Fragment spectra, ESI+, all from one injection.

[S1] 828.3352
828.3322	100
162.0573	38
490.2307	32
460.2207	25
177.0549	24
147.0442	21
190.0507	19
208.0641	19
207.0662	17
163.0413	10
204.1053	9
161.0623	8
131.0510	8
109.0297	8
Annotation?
Ion C42H51N3NaO13+, likely [M+Na]+ of C42H51N3O13; structure open. Another ion of the same compound would help confirm this. RT = 2.9 min.
Assigned peaks: 828.3322 C42H51N3NaO13+ precursor | 208.0641 C13H8N2O+• | 207.0662 C11H11O4+ | 190.0507 C10H8NO3+ | 177.0549 C10H9O3+ | 147.0442 C9H7O2+

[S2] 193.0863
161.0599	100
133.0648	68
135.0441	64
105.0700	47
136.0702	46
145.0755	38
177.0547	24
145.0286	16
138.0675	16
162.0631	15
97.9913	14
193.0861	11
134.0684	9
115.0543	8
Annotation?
Likely Sinapyl alcohol, COc1cc(C=CCO)cc(OC)c1O or a close isomer (C11H14O4, [M+H-H2O]+). Likely class: Phenols. RT = 2.9 min.
Candidates for C11H14O4 [M+H-H2O]+, with the chance of each: Sinapyl alcohol, COc1cc(C=CCO)cc(OC)c1O (24%) | other (76%)
Assigned peaks: 193.0861 C11H13O3+ precursor | 177.0547 C10H9O3+ (CH4 lost) | 161.0599 C10H9O2+ (CH4O lost) | 145.0286 C9H5O2+ (C2H8O lost) | 138.0675 C8H10O2+• | 135.0441 C8H7O2+ (C3H6O lost) | 133.0648 C9H9O+ (C2H4O2 lost) | 115.0543 C9H7+ (C2H6O3 lost) | 105.0700 C8H9+ (C3H4O3 lost)

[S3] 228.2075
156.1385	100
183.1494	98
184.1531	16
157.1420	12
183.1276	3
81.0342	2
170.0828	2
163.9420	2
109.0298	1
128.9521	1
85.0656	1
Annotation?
Best ion formula, uncertain: C12H26N3O+. A better scan would help confirm this. RT = 2.9 min.
Assigned peaks: 183.1494 C10H19N2O+ (C2H7N lost) | 156.1385 C9H18NO+ (C3H8N2 lost)

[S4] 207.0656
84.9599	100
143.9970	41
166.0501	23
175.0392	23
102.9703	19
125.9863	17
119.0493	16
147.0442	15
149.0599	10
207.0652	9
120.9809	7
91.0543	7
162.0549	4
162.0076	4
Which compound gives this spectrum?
Likely calcium adduct ion: CaC5H15N2O4+. RT = 2.9 min

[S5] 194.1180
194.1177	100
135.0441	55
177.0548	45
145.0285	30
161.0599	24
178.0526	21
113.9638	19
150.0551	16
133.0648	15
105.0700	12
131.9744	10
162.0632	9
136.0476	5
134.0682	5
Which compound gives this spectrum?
Ion formula C11H16NO2+; adduct and structure open. A better scan would help confirm this. RT = 3.0 min

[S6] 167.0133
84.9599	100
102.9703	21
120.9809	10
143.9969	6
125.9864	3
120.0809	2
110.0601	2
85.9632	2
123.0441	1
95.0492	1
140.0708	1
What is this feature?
Reads as inorganic or metal-containing ion. RT = 3.0 min

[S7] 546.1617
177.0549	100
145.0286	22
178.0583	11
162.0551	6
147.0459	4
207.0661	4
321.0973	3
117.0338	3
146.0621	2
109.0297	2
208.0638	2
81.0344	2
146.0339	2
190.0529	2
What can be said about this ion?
Best ion formula, uncertain: C26H28NO12+. RT = 3.0 min.
Assigned peaks: 177.0549 C10H9O3+ | 162.0551 C9H8NO2+ | 145.0286 C9H5O2+

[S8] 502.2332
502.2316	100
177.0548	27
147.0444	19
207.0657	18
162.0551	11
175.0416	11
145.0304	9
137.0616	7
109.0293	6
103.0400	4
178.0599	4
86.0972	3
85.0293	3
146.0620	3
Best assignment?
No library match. No formula scored well. By mass alone: 109.0293 C6H5O2+, 86.0972 C5H12N+, 85.0293 C4H5O2+. RT = 3.0 min

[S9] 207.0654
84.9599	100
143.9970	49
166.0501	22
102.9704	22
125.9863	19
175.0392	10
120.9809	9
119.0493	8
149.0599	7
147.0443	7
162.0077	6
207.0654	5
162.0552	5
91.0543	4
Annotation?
Likely calcium adduct ion: CaC5H15N2O4+. RT = 3.0 min

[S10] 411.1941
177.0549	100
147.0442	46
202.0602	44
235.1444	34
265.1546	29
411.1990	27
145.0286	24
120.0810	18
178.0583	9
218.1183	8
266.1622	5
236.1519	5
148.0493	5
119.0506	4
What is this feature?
[M+H]+ of C23H26N2O5; best candidate, uncertain: COc1cc(C=CC(=O)NCCCCNC(=O)C=Cc2ccc(O)cc2)ccc1O. Likely class: Cinnamic acids and derivatives. RT = 3.1 min.
Candidates for C23H26N2O5 [M+H]+, with the chance of each: COc1cc(C=CC(=O)NCCCCNC(=O)C=Cc2ccc(O)cc2)ccc1O (69%) | Coumaroyl feruloylputrescine, COc1cc(C=CC(=O)N(CCCCN)C(=O)C=Cc2ccc(O)cc2)ccc1O (4%) | other (27%)
Assigned peaks: 265.1546 C14H21N2O3+ | 235.1444 C13H19N2O2+ | 218.1183 C13H16NO2+ | 177.0549 C10H9O3+ | 147.0442 C9H7O2+ | 145.0286 C9H5O2+ | 120.0810 C8H10N+

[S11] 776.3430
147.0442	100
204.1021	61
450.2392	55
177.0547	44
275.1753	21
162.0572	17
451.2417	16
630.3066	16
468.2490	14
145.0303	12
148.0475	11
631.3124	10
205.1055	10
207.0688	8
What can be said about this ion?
Ion C41H50N3O12+, likely [M+H]+ of C41H49N3O12; structure open. A better scan would help confirm this. RT = 3.1 min.
Assigned peaks: 468.2490 C26H34N3O5+ | 450.2392 C26H32N3O4+ | 275.1753 C16H23N2O2+ | 204.1021 C12H14NO2+ | 177.0547 C10H9O3+ | 147.0442 C9H7O2+

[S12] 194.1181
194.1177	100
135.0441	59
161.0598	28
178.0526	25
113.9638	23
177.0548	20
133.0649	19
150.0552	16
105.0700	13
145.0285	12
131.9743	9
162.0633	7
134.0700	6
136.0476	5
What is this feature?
Best ion formula, uncertain: C11H16NO2+. RT = 3.1 min

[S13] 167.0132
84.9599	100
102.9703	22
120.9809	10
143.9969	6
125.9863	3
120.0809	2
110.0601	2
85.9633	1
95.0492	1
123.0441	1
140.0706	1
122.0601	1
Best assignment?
Reads as inorganic or metal-containing ion. RT = 3.1 min

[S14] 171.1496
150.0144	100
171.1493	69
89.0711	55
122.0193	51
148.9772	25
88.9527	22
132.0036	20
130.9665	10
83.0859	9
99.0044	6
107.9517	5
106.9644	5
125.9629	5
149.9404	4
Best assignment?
Best ion formula, uncertain: C9H19N2O+. The call may need more than this one scan. Some main peaks are unassigned, so the spectrum may be mixed. RT = 3.1 min

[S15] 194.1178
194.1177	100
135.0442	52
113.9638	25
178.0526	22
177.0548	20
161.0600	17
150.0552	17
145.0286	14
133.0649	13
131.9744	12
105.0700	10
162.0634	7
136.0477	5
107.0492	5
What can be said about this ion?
Best ion formula, uncertain: C11H16NO2+. RT = 3.2 min

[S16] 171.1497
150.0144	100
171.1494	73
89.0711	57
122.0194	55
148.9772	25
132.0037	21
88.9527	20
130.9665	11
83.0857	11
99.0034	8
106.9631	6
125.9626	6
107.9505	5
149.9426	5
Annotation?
Best ion formula, uncertain: C9H19N2O+. The call may need more than this one scan. Some main peaks are unassigned, so the spectrum may be mixed. RT = 3.3 min

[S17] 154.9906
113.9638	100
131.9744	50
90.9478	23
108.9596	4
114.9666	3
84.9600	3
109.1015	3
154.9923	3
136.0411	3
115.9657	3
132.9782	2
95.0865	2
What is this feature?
Reads as inorganic or metal-containing ion. RT = 3.3 min

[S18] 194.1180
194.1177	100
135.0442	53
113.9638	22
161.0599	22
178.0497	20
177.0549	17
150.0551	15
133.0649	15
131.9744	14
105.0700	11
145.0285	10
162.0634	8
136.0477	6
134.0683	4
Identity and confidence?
Best ion formula, uncertain: C11H16NO2+. RT = 3.3 min

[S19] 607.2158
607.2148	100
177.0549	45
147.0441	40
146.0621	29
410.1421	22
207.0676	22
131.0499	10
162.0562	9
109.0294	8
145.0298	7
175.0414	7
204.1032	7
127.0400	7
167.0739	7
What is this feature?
Best ion formula, uncertain: C31H36NaO11+. A better scan would help confirm this. RT = 3.3 min

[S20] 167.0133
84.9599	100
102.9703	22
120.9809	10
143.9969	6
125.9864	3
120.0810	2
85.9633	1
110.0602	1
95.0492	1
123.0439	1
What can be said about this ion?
Reads as inorganic or metal-containing ion. RT = 3.3 min

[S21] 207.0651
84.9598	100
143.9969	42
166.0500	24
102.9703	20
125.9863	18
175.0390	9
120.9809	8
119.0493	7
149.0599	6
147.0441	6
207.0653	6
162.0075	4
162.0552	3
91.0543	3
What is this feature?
Likely calcium adduct ion: CaC5H15N2O4+. May be an in-source fragment. RT = 3.3 min

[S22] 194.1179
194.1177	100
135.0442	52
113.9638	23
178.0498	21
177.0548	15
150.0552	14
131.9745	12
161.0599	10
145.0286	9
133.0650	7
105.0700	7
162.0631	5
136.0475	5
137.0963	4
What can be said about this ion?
Ion C11H16NO2+, likely [M+H]+ of C11H15NO2; structure open. RT = 3.4 min

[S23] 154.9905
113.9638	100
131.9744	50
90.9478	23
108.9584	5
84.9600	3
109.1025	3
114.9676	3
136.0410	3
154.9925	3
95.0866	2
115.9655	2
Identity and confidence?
Reads as inorganic or metal-containing ion. RT = 3.4 min

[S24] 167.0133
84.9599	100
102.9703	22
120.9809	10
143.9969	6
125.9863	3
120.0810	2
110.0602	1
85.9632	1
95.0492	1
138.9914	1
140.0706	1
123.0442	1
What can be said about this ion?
Reads as inorganic or metal-containing ion. RT = 3.4 min

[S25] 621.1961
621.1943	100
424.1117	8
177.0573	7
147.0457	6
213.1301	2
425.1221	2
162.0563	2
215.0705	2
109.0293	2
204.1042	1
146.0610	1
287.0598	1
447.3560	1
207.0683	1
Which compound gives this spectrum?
Best ion formula, uncertain: C31H34NaO12+. A better scan would help confirm this. RT = 3.5 min

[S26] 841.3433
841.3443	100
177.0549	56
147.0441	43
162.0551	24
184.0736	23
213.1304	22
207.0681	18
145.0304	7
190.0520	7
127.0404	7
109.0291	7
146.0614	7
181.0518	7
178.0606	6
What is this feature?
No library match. No formula scored well. By mass alone: 109.0291 C6H5O2+. RT = 3.5 min

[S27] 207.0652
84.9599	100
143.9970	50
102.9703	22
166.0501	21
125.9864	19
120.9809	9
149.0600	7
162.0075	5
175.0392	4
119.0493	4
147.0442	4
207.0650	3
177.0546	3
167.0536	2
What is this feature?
Likely calcium adduct ion: CaC5H15N2O4+. May be an in-source fragment. RT = 3.5 min

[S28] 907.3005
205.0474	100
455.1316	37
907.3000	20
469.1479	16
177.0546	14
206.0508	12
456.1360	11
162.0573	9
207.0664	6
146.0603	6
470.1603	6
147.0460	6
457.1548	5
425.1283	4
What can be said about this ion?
Best ion formula, uncertain: C44H52NaO19+. RT = 3.5 min.
Assigned peaks: 907.3000 C44H52NaO19+ precursor | 207.0664 C11H11O4+ | 205.0474 C9H10NaO4+ | 177.0546 C10H9O3+

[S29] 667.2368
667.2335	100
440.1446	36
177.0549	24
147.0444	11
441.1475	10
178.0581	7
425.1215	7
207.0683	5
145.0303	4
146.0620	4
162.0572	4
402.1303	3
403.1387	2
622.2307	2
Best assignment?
Tentatively COc1cc(C(O)C(CO)Oc2c(OC)cc(C3OCC4C(c5cc(OC)c(O)c(OC)c5)OCC34)cc2OC)cc(OC)c1O or a related isomer (C33H40O13, [M+Na]+). Likely class: Furanoid lignans. RT = 3.5 min.
Candidates for C33H40O13 [M+Na]+, with the chance of each: COc1cc(C(O)C(CO)Oc2c(OC)cc(C3OCC4C(c5cc(OC)c(O)c(OC)c5)OCC34)cc2OC)cc(OC)c1O (11%) | COc1cc(C2OCC3C(c4cc(OC)c(OC(CO)C(O)c5ccc(OC)c(O)c5OC)c(OC)c4)OCC23)cc(OC)c1O (3%) | other (86%)
Assigned peaks: 667.2335 C33H40NaO13+ precursor | 177.0549 C10H9O3+ | 147.0444 C9H7O2+

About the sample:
Organism: Zea mays
MS platform: Q-Exactive
Preparation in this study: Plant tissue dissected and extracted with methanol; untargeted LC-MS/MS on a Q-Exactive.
Extract: methanol
Material: corn plant tissue
Treatment: untreated control
Dataset: Corn-Bacillus Interaction V
